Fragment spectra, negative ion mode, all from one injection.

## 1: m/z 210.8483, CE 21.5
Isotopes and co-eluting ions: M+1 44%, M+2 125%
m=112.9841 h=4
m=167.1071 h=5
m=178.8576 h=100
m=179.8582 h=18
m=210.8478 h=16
Likely inorganic or metal-containing ion. RT 31.9 min.

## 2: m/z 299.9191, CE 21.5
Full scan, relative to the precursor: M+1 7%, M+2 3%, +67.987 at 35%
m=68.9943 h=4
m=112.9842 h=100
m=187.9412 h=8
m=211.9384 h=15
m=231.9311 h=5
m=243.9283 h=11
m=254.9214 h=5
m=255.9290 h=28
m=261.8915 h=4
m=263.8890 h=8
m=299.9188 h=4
Likely inorganic or metal-containing ion. RT 32.0 min.

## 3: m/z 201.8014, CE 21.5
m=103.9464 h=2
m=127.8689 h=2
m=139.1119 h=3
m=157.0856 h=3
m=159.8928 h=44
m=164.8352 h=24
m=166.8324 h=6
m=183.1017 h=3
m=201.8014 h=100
Likely inorganic or metal-containing ion. The spectrum may be mixed. RT 32.0 min.

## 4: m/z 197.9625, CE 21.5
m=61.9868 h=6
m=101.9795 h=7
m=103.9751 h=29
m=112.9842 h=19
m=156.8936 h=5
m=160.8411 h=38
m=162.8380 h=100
Likely inorganic or metal-containing ion. The spectrum may be mixed. RT 32.0 min.

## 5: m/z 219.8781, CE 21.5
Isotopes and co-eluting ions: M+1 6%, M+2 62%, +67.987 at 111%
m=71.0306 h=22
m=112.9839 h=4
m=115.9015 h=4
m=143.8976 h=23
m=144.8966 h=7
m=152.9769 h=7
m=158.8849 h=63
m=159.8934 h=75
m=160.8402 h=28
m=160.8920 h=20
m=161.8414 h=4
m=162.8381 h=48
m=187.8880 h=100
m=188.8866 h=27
Likely inorganic or metal-containing ion. RT 31.9 min.

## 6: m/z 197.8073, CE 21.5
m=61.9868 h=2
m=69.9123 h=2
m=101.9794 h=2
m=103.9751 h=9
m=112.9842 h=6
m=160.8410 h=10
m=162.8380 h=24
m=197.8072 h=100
Likely inorganic or metal-containing ion. RT 32.0 min.

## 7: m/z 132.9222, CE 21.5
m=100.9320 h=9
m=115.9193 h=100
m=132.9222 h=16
Likely inorganic or metal-containing ion. This scan alone may not settle the call. RT 32.0 min.

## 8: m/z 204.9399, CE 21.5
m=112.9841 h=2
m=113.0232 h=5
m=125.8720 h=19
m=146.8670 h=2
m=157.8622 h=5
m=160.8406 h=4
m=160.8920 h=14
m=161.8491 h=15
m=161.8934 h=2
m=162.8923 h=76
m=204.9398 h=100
Likely inorganic or metal-containing ion. RT 31.9 min.

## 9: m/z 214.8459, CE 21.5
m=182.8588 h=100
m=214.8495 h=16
Likely inorganic or metal-containing ion. This scan alone may not settle the call. The spectrum may be mixed. RT 32.0 min.

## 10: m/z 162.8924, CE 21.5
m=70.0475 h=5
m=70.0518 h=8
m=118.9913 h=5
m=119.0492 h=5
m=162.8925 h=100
Likely inorganic or metal-containing ion. This scan alone may not settle the call. The spectrum may be mixed. RT 32.0 min.

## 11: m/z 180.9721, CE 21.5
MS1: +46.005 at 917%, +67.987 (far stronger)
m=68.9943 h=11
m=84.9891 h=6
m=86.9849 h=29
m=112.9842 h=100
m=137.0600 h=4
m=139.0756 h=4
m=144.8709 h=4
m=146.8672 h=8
Likely inorganic or metal-containing ion. RT 32.0 min.

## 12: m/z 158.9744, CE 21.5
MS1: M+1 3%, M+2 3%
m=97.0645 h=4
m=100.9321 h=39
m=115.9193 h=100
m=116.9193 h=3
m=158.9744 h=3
Likely inorganic or metal-containing ion. RT 32.0 min.

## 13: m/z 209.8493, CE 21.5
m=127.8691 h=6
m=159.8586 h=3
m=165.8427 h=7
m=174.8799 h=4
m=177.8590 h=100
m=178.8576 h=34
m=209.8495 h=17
Likely inorganic or metal-containing ion. RT 31.9 min.

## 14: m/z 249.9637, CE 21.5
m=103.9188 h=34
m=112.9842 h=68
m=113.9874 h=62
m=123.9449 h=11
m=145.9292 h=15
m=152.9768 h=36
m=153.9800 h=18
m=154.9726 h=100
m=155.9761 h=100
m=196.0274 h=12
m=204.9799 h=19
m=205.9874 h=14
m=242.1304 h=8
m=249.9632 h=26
Likely inorganic or metal-containing ion. The spectrum may be mixed. RT 32.0 min.

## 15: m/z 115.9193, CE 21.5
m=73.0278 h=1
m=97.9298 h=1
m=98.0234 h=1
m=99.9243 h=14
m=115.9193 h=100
Likely inorganic or metal-containing ion. RT 32.0 min.

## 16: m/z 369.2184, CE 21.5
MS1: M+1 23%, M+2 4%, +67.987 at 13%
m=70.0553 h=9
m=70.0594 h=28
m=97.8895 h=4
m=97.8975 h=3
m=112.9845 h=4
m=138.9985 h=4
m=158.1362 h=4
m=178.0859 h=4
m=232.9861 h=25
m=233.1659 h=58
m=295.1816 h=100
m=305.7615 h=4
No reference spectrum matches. Candidate ion formulas, none certain: C22H29N2O3-, score 0.60. If right, neutral C22H30N2O3, [M-H]-. Under C22H29N2O3-: main product ions: 295.1816 C19H23N2O-, 233.1659 C14H21N2O-. RT 31.9 min.

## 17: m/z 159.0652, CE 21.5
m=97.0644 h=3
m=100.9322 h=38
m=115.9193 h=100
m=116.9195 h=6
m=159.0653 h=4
Likely inorganic or metal-containing ion. The spectrum may be mixed. RT 31.9 min.

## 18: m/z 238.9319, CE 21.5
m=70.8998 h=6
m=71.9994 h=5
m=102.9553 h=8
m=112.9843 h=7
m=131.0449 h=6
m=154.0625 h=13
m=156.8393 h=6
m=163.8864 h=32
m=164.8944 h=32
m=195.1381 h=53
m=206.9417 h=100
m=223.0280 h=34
Likely inorganic or metal-containing ion. The spectrum may be mixed. RT 31.9 min.

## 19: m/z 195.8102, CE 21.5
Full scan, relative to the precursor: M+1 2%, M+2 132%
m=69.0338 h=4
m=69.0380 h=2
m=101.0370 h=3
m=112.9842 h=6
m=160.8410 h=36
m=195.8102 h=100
Likely inorganic or metal-containing ion. RT 31.9 min.

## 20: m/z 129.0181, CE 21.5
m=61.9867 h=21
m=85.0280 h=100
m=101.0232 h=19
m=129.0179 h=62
Likely inorganic or metal-containing ion. This scan alone may not settle the call. The spectrum may be mixed. RT 31.9 min.

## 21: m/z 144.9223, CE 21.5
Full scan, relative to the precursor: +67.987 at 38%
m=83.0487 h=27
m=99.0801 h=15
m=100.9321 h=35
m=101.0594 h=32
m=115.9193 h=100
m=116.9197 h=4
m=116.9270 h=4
Likely inorganic or metal-containing ion. RT 32.0 min.

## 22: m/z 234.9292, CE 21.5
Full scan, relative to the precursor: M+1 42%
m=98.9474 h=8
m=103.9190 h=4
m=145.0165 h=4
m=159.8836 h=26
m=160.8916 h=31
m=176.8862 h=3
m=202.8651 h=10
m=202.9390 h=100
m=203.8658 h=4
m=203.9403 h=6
Likely inorganic or metal-containing ion. RT 32.0 min.

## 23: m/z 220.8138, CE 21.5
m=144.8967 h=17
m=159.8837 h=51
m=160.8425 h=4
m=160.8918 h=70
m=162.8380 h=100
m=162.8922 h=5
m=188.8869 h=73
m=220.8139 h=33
Likely inorganic or metal-containing ion. The spectrum may be mixed. RT 32.0 min.

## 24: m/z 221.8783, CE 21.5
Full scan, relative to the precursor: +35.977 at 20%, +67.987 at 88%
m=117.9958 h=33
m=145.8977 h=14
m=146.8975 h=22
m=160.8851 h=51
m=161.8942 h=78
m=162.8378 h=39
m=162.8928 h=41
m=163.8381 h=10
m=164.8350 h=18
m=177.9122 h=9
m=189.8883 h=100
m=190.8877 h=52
Likely inorganic or metal-containing ion. RT 31.9 min.

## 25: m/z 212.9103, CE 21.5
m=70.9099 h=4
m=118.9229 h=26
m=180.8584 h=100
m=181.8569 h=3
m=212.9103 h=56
Likely inorganic or metal-containing ion. The spectrum may be mixed. RT 32.0 min.

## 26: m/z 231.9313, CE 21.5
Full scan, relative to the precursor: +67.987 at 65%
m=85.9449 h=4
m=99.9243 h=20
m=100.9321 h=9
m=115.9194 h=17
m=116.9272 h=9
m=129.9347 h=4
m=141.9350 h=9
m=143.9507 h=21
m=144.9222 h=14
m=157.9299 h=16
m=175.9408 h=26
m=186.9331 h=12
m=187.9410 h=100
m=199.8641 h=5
Likely inorganic or metal-containing ion. RT 32.0 min.

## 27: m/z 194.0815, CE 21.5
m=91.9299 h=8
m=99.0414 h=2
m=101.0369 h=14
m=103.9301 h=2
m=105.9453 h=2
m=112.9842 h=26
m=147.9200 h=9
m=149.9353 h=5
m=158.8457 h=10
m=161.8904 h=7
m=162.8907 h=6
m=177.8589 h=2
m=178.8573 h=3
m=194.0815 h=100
Likely inorganic or metal-containing ion. This scan alone may not settle the call. The spectrum may be mixed. RT 32.0 min.

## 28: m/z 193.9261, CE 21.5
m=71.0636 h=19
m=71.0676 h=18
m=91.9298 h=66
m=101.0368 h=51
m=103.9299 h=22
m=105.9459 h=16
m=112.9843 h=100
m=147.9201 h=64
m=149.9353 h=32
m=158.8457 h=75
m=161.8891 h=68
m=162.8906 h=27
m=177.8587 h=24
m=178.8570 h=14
Likely inorganic or metal-containing ion. The spectrum may be mixed. RT 31.9 min.

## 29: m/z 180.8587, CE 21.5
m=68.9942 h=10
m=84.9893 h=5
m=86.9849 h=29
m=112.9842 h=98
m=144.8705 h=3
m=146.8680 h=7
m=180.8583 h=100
Likely inorganic or metal-containing ion. The spectrum may be mixed. RT 32.0 min.

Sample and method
Organism: Solanum lycopersicum
Acquired on: Thermo Q Exactive Plus Orbitrap
Preparation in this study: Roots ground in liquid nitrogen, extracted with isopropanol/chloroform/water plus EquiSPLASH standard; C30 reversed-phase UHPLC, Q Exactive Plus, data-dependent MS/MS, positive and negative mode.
Treatment: control (no waterlogging)
Extract: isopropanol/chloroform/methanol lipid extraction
Material: roots
Strain: Moneymaker
Method: C30 reversed phase, negative mode
Data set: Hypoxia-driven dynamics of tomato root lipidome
